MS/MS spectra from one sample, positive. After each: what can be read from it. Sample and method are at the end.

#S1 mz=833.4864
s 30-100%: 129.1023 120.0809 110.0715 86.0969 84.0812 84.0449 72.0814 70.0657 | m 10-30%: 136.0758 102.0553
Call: Fragments with one fitting formula: 120.0809 C8H10N+, 110.0715 C5H8N3+, 102.0553 C4H8NO2+, 86.0969 C5H12N+, 84.0812 C5H10N+, 84.0449 C4H6NO+, 72.0814 C4H10N+, 70.0657 C4H8N+. RT = 5.9 min

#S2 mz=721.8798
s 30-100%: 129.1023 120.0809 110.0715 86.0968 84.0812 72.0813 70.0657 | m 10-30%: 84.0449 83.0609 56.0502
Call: Fragments with one fitting formula: 120.0809 C8H10N+, 110.0715 C5H8N3+, 86.0968 C5H12N+, 84.0812 C5H10N+, 84.0449 C4H6NO+, 83.0609 C4H7N2+, 72.0813 C4H10N+, 70.0657 C4H8N+, 56.0502 C3H6N+. RT = 5.9 min

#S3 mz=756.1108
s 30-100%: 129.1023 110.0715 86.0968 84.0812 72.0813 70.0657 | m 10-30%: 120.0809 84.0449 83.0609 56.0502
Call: Fragments with one fitting formula: 120.0809 C8H10N+, 110.0715 C5H8N3+, 86.0968 C5H12N+, 84.0812 C5H10N+, 84.0449 C4H6NO+, 83.0609 C4H7N2+, 72.0813 C4H10N+, 70.0657 C4H8N+, 56.0502 C3H6N+. RT = 5.9 min

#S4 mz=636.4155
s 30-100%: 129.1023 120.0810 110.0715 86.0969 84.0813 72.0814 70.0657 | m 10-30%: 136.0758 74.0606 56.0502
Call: Ranked ion formulas (unconfirmed): C41H54N3O3+ 0.09. Fragments with one fitting formula: 120.0810 C8H10N+, 110.0715 C5H8N3+, 86.0969 C5H12N+, 84.0813 C5H10N+, 74.0606 C3H8NO+, 72.0814 C4H10N+, 70.0657 C4H8N+, 56.0502 C3H6N+. RT = 6.0 min

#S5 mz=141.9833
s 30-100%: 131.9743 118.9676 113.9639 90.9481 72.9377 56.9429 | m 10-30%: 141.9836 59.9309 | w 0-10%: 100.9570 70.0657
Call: Reads as inorganic or metal-containing ion. Estimated probability 0.80. RT = 6.0 min

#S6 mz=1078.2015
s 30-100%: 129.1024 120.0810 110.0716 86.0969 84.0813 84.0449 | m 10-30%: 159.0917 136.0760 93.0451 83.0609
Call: Fragments with one fitting formula: 159.0917 C10H11N2+, 136.0760 C8H10NO+, 120.0810 C8H10N+, 110.0716 C5H8N3+, 93.0451 C5H5N2+, 86.0969 C5H12N+, 84.0813 C5H10N+, 84.0449 C4H6NO+, 83.0609 C4H7N2+. RT = 5.9 min

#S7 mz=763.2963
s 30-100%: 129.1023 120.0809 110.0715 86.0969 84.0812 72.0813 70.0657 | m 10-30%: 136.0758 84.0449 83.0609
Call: Fragments with one fitting formula: 120.0809 C8H10N+, 110.0715 C5H8N3+, 86.0969 C5H12N+, 84.0812 C5H10N+, 84.0449 C4H6NO+, 83.0609 C4H7N2+, 72.0813 C4H10N+, 70.0657 C4H8N+. RT = 5.9 min

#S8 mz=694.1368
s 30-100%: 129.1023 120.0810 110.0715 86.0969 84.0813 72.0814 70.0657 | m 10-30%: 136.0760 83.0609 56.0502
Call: Fragments with one fitting formula: 136.0760 C8H10NO+, 120.0810 C8H10N+, 110.0715 C5H8N3+, 86.0969 C5H12N+, 84.0813 C5H10N+, 83.0609 C4H7N2+, 72.0814 C4H10N+, 70.0657 C4H8N+, 56.0502 C3H6N+. RT = 6.0 min

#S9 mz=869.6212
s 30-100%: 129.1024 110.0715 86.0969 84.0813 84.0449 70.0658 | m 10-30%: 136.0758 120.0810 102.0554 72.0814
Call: Fragments with one fitting formula: 120.0810 C8H10N+, 110.0715 C5H8N3+, 102.0554 C4H8NO2+, 86.0969 C5H12N+, 84.0813 C5H10N+, 84.0449 C4H6NO+, 72.0814 C4H10N+, 70.0658 C4H8N+. RT = 6.0 min

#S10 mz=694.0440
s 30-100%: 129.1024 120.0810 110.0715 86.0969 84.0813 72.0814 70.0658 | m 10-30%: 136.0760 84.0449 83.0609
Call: Fragments with one fitting formula: 136.0760 C8H10NO+, 120.0810 C8H10N+, 110.0715 C5H8N3+, 86.0969 C5H12N+, 84.0813 C5H10N+, 84.0449 C4H6NO+, 83.0609 C4H7N2+, 72.0814 C4H10N+, 70.0658 C4H8N+. RT = 5.9 min

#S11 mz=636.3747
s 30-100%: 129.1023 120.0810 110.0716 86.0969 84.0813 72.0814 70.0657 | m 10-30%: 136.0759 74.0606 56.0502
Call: Fragments with one fitting formula: 120.0810 C8H10N+, 110.0716 C5H8N3+, 86.0969 C5H12N+, 84.0813 C5H10N+, 74.0606 C3H8NO+, 72.0814 C4H10N+, 70.0657 C4H8N+, 56.0502 C3H6N+. RT = 6.0 min

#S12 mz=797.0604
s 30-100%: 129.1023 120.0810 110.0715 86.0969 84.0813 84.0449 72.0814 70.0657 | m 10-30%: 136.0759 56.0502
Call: Fragments with one fitting formula: 120.0810 C8H10N+, 110.0715 C5H8N3+, 86.0969 C5H12N+, 84.0813 C5H10N+, 84.0449 C4H6NO+, 72.0814 C4H10N+, 70.0657 C4H8N+, 56.0502 C3H6N+. RT = 5.9 min

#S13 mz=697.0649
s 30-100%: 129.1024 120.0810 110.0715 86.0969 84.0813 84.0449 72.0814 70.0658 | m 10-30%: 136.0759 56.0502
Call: Fragments with one fitting formula: 120.0810 C8H10N+, 110.0715 C5H8N3+, 86.0969 C5H12N+, 84.0813 C5H10N+, 84.0449 C4H6NO+, 72.0814 C4H10N+, 70.0658 C4H8N+, 56.0502 C3H6N+. RT = 6.0 min

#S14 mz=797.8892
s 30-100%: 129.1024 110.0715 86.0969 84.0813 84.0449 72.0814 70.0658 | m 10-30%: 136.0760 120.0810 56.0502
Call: Fragments with one fitting formula: 136.0760 C8H10NO+, 120.0810 C8H10N+, 110.0715 C5H8N3+, 86.0969 C5H12N+, 84.0813 C5H10N+, 84.0449 C4H6NO+, 72.0814 C4H10N+, 70.0658 C4H8N+, 56.0502 C3H6N+. RT = 5.9 min

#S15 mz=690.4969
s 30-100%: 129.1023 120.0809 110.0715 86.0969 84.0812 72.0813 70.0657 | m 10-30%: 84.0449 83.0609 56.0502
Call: Ranked ion formulas (unconfirmed): C46H64N3O2+ 0.09. Fragments with one fitting formula: 120.0809 C8H10N+, 110.0715 C5H8N3+, 86.0969 C5H12N+, 84.0812 C5H10N+, 84.0449 C4H6NO+, 83.0609 C4H7N2+, 72.0813 C4H10N+, 70.0657 C4H8N+, 56.0502 C3H6N+. RT = 5.9 min

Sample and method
Instrument: Q Exactive Plus
Method: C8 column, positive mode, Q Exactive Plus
Run type: pooled QC
Title: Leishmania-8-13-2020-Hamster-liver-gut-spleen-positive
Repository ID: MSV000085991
